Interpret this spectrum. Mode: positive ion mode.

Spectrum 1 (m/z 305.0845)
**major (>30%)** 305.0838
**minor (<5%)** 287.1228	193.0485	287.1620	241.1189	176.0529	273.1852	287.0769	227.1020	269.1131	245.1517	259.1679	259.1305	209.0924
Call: No confident formula. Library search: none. RT = 0.6 min

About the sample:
Source given for the study: environmental samples
Acquired on: LTQ Orbitrap Elite
Material: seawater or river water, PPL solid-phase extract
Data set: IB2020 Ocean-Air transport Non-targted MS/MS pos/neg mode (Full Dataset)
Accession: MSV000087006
